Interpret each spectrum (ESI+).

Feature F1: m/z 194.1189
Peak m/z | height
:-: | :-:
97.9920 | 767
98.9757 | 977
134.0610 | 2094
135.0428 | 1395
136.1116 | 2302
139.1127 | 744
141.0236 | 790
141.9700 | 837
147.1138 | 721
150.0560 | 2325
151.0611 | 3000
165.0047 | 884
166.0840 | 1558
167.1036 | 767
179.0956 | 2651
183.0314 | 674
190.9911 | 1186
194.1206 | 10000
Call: Low-mass fragments fit 136.1116 C9H14N+. Elutes at 256 s.

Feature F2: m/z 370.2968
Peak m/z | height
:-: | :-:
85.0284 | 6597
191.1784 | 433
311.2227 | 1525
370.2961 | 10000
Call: Ion formula C21H40NO4+; adduct and structure open. A better scan would help confirm this. Elutes at 260 s.
Fragment ions: 85.0284 C4H5O2+; 311.2227 C18H31O4+ loss of C3H9N; 370.2961 C21H40NO4+ precursor

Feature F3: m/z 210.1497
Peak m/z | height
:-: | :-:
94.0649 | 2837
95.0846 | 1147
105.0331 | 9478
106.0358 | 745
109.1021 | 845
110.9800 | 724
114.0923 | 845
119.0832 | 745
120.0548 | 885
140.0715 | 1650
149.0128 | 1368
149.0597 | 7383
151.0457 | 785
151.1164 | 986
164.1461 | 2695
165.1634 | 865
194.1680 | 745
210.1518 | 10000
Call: Low-mass fragments fit 140.0715 C7H10NO2+, 94.0649 C6H8N+. Ranked ion formulas (unconfirmed): C12H20NO2+, score 0.33. Elutes at 260 s.

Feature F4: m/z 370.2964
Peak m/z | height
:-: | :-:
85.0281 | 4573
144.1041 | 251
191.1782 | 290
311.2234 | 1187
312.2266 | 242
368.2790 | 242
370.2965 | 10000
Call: Ion formula C21H40NO4+; adduct and structure open. A better scan would help confirm this. Elutes at 261 s.
Fragment ions: 85.0281 C4H5O2+; 311.2234 C18H31O4+ loss of C3H9N; 370.2965 C21H40NO4+ precursor

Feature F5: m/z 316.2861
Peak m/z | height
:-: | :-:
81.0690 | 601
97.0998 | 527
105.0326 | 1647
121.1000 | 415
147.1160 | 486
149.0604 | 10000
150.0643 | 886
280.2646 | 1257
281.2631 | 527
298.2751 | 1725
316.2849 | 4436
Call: Ion formula C18H38NO3+; adduct and structure open. A better scan would help confirm this. Elutes at 255 s.

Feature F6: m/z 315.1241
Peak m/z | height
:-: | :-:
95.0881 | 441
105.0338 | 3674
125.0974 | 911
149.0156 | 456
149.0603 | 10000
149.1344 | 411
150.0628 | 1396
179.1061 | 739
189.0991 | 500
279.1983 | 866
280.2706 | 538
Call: Tentatively Diethylene glycol dibenzoate, O=C(OCCOCCOC(=O)c1ccccc1)c1ccccc1 or a related isomer (C18H18O5, [M+H]+). Elutes at 252 s.
Structure candidates for C18H18O5 [M+H]+, most likely first: 0.43 Diethylene glycol dibenzoate, O=C(OCCOCCOC(=O)c1ccccc1)c1ccccc1; 0.57 none of these
Fragment ions: 105.0338 C7H5O+; 149.0603 C9H9O2+; 179.1061 C11H15O2+

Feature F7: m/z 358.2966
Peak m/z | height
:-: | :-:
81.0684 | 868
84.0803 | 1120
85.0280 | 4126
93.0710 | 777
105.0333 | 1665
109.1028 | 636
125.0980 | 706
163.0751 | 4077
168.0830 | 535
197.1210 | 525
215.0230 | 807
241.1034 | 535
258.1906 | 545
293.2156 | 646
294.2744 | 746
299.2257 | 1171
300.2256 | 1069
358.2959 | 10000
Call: Best ion formula, uncertain: C20H40NO4+. Elutes at 261 s.

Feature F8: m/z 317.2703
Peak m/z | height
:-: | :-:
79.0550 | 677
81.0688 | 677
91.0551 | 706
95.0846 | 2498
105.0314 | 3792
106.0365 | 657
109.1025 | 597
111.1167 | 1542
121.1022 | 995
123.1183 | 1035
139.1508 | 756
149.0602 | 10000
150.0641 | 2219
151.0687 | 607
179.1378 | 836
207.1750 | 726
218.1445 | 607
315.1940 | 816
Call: Best ion formula, uncertain: C18H37O4+. A better scan would help confirm this. Elutes at 258 s.

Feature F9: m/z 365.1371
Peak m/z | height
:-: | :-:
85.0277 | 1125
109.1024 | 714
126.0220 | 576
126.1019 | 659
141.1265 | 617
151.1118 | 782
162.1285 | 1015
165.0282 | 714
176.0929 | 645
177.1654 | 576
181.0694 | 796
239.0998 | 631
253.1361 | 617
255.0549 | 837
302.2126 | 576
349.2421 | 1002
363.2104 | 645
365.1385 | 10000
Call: Best ion formula, uncertain: C20H22NaO5+. A better scan would help confirm this. Elutes at 254 s.

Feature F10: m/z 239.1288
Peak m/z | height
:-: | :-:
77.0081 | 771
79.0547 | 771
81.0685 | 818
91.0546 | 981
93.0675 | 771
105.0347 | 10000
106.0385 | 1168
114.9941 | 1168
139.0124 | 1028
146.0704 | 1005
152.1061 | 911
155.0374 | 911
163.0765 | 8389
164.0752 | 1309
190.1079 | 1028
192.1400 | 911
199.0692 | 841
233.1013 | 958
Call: Ion C13H19O4+, likely [M+H]+ of C13H18O4; structure open. Elutes at 259 s.

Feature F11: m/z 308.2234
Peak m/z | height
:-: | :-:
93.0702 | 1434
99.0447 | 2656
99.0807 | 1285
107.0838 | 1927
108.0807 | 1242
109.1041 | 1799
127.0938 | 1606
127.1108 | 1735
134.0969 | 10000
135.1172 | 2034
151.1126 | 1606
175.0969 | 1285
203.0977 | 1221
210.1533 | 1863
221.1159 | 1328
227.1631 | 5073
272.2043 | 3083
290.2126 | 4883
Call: Ion C18H30NO3+, likely [M+H]+ of C18H29NO3; structure open. Elutes at 258 s.

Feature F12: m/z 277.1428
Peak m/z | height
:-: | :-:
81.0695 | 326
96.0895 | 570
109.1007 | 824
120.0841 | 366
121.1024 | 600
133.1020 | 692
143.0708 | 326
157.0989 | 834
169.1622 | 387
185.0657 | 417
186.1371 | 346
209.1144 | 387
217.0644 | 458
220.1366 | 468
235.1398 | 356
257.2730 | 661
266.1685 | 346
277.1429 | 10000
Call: Best ion formula, uncertain: C14H22NaO4+. Another ion of the same compound would help confirm this. Elutes at 252 s.

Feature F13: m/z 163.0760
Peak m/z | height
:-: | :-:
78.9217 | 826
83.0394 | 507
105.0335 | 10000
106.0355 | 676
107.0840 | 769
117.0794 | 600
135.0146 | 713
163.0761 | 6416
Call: Ion C10H11O2+, likely [M+H]+ of C10H10O2; structure open. Elutes at 253 s.
Structure candidates for C10H10O2 [M+H]+, most likely first: 0.27 1-hexa-1,3,5-triynoxybutan-2-ol, C#CC#CC#COCC(O)CC; 0.14 Allyl benzoate, C=CCOC(=O)c1ccccc1; 0.11 Benzoylacetone, CC(=O)CC(=O)c1ccccc1; 0.48 none of these
Fragment ions: 105.0335 C7H5O+ loss of C3H6O; 163.0761 C10H11O2+ precursor

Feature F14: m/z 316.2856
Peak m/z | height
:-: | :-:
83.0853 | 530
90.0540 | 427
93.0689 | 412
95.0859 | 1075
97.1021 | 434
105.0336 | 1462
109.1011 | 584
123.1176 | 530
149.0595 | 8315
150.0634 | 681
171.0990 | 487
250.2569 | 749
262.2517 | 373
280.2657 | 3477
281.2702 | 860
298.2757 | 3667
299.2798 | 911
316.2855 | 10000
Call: Ion formula C18H38NO3+; adduct and structure open. A better scan would help confirm this. Elutes at 253 s.

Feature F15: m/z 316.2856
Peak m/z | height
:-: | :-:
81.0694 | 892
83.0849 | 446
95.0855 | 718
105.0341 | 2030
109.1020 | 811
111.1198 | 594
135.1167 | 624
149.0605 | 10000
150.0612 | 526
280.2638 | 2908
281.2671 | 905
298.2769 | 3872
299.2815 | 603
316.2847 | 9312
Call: Ion formula C18H38NO3+; adduct and structure open. A better scan would help confirm this. Elutes at 254 s.

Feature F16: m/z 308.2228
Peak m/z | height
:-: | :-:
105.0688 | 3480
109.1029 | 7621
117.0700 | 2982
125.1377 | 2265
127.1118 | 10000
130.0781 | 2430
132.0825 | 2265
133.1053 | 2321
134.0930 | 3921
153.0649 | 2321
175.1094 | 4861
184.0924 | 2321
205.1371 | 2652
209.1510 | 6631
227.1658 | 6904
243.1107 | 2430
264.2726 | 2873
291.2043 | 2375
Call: Ion formula C18H30NO3+; adduct and structure open. Some main peaks are unassigned, so the spectrum may be mixed. Elutes at 255 s.

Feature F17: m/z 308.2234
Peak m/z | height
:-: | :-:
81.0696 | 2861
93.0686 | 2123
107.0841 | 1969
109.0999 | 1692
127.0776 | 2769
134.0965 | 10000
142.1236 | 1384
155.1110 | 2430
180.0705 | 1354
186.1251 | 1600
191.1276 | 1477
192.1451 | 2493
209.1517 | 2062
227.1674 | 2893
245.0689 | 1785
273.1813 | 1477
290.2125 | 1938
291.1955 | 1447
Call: Ion C18H30NO3+, likely [M+H]+ of C18H29NO3; structure open. Some main peaks are unassigned, so the spectrum may be mixed. Elutes at 260 s.

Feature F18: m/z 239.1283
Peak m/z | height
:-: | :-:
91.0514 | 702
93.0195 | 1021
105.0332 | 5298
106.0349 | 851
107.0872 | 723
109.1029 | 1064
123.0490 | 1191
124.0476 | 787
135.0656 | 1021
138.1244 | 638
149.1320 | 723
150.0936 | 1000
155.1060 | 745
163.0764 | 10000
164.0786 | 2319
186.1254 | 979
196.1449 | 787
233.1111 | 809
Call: Ion C13H19O4+, likely [M+H]+ of C13H18O4; structure open. A better scan would help confirm this. Elutes at 260 s.
Fragment ions: 105.0332 C7H5O+; 135.0656 C5H11O4+; 149.1320 C11H17+ loss of C2H2O4; 155.1060 C9H15O2+ loss of C4H4O2; 163.0764 C10H11O2+ loss of C3H8O2

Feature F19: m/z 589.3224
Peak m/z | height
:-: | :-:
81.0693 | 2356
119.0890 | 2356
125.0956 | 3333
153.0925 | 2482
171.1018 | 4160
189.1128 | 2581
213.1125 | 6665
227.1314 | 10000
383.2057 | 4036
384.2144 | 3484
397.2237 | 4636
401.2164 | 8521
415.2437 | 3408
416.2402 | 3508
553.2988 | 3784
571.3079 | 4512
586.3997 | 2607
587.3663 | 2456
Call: Ion formula C29H49O12+; adduct and structure open. A better scan would help confirm this. Elutes at 257 s.

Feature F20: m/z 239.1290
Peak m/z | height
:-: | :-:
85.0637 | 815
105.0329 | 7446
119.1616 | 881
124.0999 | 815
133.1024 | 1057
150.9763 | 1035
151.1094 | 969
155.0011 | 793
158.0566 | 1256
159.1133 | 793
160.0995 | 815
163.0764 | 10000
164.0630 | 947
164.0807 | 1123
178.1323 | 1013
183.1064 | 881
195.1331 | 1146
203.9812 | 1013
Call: Ion C13H19O4+, likely [M+H]+ of C13H18O4; structure open. A better scan would help confirm this. Elutes at 258 s.
Structure candidates for C13H18O4 [M+H]+, most likely first: 0.17 1-(2-hydroxypropoxy)propan-2-yl benzoate, CC(O)COCC(C)OC(=O)c1ccccc1; 0.08 1-(1-hydroxypropan-2-yloxy)propan-2-yl benzoate, CC(CO)OCC(C)OC(=O)c1ccccc1; 0.08 2-(2-hydroxypropoxy)propyl benzoate, CC(O)COC(C)COC(=O)c1ccccc1; 0.05 3-(3-hydroxypropoxy)propyl benzoate, O=C(OCCCOCCCO)c1ccccc1; 0.04 2-(1-hydroxypropan-2-yloxy)propyl benzoate, CC(CO)OC(C)COC(=O)c1ccccc1; 0.58 none of these
Fragment ions: 105.0329 C7H5O+; 163.0764 C10H11O2+ loss of C3H8O2

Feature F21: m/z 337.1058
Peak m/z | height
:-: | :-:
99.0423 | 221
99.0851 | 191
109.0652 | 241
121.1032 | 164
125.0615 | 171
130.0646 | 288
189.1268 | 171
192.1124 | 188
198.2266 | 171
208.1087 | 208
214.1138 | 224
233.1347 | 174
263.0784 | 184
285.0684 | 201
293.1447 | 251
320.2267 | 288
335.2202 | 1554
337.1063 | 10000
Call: Best ion formula, uncertain: C18H18NaO5+. A better scan would help confirm this. Elutes at 257 s.

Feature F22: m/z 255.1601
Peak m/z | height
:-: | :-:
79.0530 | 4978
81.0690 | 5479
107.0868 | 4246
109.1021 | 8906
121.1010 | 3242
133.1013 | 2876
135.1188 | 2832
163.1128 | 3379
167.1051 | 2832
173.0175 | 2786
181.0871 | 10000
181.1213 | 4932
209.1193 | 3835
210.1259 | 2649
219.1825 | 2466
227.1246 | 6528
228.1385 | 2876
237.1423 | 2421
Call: Best ion formula, uncertain: C14H23O4+. Elutes at 252 s.

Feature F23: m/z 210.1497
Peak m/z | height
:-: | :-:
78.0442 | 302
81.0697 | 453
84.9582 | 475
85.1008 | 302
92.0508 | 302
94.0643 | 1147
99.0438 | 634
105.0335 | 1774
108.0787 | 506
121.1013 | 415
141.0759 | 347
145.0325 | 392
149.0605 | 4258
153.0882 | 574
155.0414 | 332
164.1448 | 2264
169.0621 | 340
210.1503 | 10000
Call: Best ion formula, uncertain: C12H20NO2+. Elutes at 258 s.

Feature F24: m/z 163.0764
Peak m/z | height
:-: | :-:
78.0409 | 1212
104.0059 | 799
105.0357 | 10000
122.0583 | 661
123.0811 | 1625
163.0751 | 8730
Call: Ion formula C10H11O2+; adduct and structure open. A better scan would help confirm this. Elutes at 258 s.

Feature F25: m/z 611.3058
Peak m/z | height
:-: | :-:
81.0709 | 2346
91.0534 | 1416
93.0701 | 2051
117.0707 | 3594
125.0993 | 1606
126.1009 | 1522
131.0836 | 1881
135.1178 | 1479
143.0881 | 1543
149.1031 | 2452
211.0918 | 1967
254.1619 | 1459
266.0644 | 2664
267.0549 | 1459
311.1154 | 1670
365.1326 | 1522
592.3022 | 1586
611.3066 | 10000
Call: Ion formula C29H48NaO12+; adduct and structure open. Another ion of the same compound would help confirm this. Elutes at 257 s.

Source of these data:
Organism or sample type: Homo sapiens
Acquired on: maXis
Sample metadata: material: stool; treatment: antibiotic use: <1 month; cesarean delivery: No; extract: 90% ethanol; clinical group: rotavirus vaccine non-responder
Title: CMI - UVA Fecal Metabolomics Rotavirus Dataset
